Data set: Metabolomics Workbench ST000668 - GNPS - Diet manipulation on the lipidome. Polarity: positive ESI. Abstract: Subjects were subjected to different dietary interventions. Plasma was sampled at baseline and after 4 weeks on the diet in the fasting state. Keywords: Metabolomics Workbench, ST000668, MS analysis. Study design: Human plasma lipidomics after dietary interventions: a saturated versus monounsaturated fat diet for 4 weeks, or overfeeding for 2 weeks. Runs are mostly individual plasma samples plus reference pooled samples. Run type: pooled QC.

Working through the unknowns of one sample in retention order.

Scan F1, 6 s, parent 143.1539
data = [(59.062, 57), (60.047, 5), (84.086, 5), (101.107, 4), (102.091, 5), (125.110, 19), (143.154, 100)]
Tentative composition C8H19N2+. This spectrum alone may not be enough to confirm it.

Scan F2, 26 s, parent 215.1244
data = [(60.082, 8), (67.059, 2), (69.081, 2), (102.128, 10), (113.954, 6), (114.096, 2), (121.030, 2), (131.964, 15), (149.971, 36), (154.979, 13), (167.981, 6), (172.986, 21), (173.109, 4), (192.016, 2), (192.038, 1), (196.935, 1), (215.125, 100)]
Small ions: 60.082 C3H10N+.

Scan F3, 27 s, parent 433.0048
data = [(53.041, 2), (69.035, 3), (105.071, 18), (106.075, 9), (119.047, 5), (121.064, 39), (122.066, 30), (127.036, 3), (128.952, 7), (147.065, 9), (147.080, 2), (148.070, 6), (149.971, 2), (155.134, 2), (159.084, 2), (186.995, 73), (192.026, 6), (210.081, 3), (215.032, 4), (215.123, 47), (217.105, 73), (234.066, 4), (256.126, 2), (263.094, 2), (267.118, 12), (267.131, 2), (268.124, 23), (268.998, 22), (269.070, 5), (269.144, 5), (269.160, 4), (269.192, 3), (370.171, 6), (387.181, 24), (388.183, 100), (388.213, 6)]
Likely salt cluster ion: C10H15O10Na6+. A better scan would help confirm this. Estimated probability 0.68.
